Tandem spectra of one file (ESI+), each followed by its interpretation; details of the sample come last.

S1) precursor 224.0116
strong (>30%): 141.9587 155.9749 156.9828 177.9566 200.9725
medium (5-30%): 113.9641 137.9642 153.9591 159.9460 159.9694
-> Reads as inorganic or metal-containing ion. Confidence 0.80. Retention time: 14.7 min.

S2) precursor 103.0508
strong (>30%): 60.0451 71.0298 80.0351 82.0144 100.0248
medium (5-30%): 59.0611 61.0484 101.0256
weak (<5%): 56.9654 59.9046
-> Losses from the precursor: HNCO to 60.0451, CO2 to 59.0611. Low-mass fragments fit 60.0451 C2H6NO+, 59.0611 C2H7N2+. Formula: undetermined. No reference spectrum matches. Retention time: 14.7 min.

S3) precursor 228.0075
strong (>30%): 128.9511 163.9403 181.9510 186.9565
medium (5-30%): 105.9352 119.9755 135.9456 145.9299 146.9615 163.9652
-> Reads as inorganic or metal-containing ion. Confidence 0.80. Retention time: 14.7 min.

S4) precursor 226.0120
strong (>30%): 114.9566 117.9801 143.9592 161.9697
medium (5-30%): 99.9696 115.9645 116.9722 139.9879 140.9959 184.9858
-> Reads as inorganic or metal-containing ion. Confidence 0.80. Retention time: 14.7 min.

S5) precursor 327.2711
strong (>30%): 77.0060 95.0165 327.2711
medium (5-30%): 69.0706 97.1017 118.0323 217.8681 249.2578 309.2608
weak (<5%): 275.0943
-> Low-mass fragments fit 97.1017 C7H13+, 69.0706 C5H9+. Formula: undetermined. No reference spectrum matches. Retention time: 14.7 min.

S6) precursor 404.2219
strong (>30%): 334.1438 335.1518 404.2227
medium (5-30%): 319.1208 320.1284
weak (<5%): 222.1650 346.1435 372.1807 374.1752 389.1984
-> Tentative composition C26H30NO3+. Confidence 0.81. Retention time: 14.7 min.
Chance of each structure for C26H29NO3 [M+H]+: COc1cc(-c2c(C)cc(-c3ccc(O)cc3)c(C)c2N)ccc1OCC=C(C)C (0.13); none of these (0.87)
Peak formulas, by exact mass: 404.2227 precursor; 374.1752 C24H24NO3+; 335.1518 C21H21NO3+•; 334.1438 C21H20NO3+; 320.1284 C20H18NO3+; 319.1208 C20H17NO3+•

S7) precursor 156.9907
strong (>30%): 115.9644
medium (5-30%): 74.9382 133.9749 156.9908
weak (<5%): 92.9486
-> Reads as inorganic or metal-containing ion. Confidence 0.80. Retention time: 14.7 min.

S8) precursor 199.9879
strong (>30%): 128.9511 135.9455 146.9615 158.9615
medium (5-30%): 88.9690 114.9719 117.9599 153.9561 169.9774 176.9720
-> Reads as inorganic or metal-containing ion. Confidence 0.80. Retention time: 14.7 min.

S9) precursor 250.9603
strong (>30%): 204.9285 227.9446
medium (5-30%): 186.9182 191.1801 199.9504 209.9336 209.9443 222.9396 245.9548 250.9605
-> Reads as inorganic or metal-containing ion. Confidence 0.80. Retention time: 14.8 min.

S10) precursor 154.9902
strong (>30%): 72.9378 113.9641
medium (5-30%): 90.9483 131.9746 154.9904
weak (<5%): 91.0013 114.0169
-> Reads as inorganic or metal-containing ion. Confidence 0.80. Retention time: 14.8 min.

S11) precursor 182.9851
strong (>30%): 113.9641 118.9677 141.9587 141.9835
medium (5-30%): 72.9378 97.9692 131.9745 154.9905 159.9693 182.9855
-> Reads as iron adduct ion (FeC5H7N2O2+). Confidence 0.93. Retention time: 14.8 min.

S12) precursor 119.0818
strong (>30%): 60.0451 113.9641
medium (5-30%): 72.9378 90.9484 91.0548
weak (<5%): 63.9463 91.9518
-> Tentative composition C4H11N2O2+. Some main peaks are unassigned, so the spectrum may be mixed. Retention time: 14.8 min.

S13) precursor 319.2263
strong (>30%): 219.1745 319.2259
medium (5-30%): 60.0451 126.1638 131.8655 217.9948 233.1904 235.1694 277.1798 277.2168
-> Tentative formulas, best first: C20H31O3+ (score 0.72, explains 50%). If C20H31O3+: peaks explained: 277.2168 C18H29O2+, 235.1694 C15H23O2+, 233.1904 C16H25O+, 219.1745 C15H23O+. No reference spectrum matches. Retention time: 14.8 min.

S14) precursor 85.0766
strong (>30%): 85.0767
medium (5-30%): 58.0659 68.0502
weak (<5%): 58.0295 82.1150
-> Ion C4H9N2+, likely [M+H]+ of C4H8N2; structure open. Confidence 0.84. Retention time: 14.8 min.
Peak formulas, by exact mass: 85.0767 precursor; 68.0502 C4H6N+; 58.0659 C3H8N+

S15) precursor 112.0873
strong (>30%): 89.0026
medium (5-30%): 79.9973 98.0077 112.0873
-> Ion C5H10N3+, likely [M+H]+ of C5H9N3; structure open. Some main peaks are unassigned, so the spectrum may be mixed. Retention time: 14.8 min.

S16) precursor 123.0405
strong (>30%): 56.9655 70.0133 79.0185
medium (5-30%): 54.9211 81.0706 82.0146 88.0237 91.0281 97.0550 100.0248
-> Reads as magnesium adduct ion (MgC4H7N2O+). Confidence 0.75. Retention time: 14.8 min.

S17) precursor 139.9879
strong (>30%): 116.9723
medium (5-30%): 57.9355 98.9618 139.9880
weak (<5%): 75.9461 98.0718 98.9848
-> Reads as nickel adduct ion (NiC4H6N2+). Confidence 0.60. Retention time: 14.9 min.

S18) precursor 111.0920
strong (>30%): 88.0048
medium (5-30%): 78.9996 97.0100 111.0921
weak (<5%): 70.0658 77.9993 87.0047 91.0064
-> Tentative composition C6H11N2+. This spectrum alone may not be enough to confirm it. Some main peaks are unassigned, so the spectrum may be mixed. Retention time: 14.9 min.

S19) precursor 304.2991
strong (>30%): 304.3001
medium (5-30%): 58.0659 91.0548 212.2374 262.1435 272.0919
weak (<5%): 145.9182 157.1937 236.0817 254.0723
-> The ion is C21H38N+. Likely class: Benzene and substituted derivatives. A better scan would help confirm this. Confidence 0.98. Retention time: 14.9 min.
Peak formulas, by exact mass: 304.3001 precursor; 212.2374 C14H30N+; 91.0548 C7H7+; 58.0659 C3H8N+

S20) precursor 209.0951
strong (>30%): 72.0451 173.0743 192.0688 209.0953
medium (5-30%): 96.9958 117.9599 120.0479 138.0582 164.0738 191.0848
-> Tentative composition C7H17N2O3S+. This spectrum alone may not be enough to confirm it. Confidence 0.84. Retention time: 14.9 min.
Peak formulas, by exact mass: 209.0953 precursor; 192.0688 C7H14NO3S+; 191.0848 C7H15N2O2S+; 173.0743 C7H13N2OS+; 164.0738 C6H14NO2S+; 138.0582 C4H12NO2S+; 120.0479 C4H10NOS+; 96.9958 CH5O3S+; 72.0451 C3H6NO+

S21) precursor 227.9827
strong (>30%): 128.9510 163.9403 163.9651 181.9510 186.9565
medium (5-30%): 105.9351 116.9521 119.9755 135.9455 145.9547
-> Reads as inorganic or metal-containing ion. Confidence 0.80. Retention time: 14.9 min.

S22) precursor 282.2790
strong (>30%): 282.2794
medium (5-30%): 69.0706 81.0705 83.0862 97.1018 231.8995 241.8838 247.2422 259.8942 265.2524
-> Likely the lipid FA 18:1 amide (C18H35NO, [M+H]+). Confidence 0.75. Retention time: 14.9 min.
Peak formulas, by exact mass: 282.2794 precursor; 247.2422 C18H31+; 97.1018 C7H13+; 83.0862 C6H11+; 81.0705 C6H9+; 69.0706 C5H9+

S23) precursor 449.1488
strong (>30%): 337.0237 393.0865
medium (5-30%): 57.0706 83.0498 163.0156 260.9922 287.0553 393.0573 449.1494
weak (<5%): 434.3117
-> Tentative composition C19H31O8P2+. Confidence 0.72. Retention time: 14.9 min.
Chance of each structure for C19H30O8P2 [M+H]+: CC(C)(C)c1ccc(OP2(=O)OCC3(COP(=O)(O)OC3)CO2)c(C(C)(C)C)c1 (0.51); none of these (0.49)
Peak formulas, by exact mass: 449.1494 precursor; 393.0865 C15H23O8P2+; 163.0156 C5H8O4P+; 83.0498 C5H7O+; 57.0706 C4H9+

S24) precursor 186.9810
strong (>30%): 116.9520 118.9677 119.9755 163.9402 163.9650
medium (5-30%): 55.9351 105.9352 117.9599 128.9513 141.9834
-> Reads as inorganic or metal-containing ion. Confidence 0.80. Retention time: 14.9 min.

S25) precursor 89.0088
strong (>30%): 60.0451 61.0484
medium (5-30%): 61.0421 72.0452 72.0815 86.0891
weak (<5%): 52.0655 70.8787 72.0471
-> Formula: undetermined. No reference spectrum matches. Retention time: 14.9 min.

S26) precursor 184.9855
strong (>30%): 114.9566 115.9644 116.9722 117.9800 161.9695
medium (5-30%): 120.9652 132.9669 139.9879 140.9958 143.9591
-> Reads as inorganic or metal-containing ion. Confidence 0.80. Retention time: 14.9 min.

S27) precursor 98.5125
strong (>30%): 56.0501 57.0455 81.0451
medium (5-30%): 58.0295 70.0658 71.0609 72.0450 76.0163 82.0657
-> Formula: undetermined. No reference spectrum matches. Retention time: 15.0 min.

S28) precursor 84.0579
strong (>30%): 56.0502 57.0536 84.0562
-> Ion C3H6N3+, likely [M+H]+ of C3H5N3; structure open. Retention time: 15.0 min.

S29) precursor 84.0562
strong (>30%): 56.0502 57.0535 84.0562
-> Ion C3H6N3+, likely [M+H]+ of C3H5N3; structure open. Retention time: 15.0 min.

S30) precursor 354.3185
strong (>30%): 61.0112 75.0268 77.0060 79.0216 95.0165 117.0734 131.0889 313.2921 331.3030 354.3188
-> Formula: undetermined. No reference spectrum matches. Retention time: 15.0 min.

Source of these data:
Source: Gossypium
Acquired on: Q Exactive
Preparation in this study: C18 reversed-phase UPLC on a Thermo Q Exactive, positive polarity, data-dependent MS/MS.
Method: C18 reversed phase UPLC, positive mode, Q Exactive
Material: cotton leaves
Dataset: Massive Cotton pos gutcontent faeces
Repository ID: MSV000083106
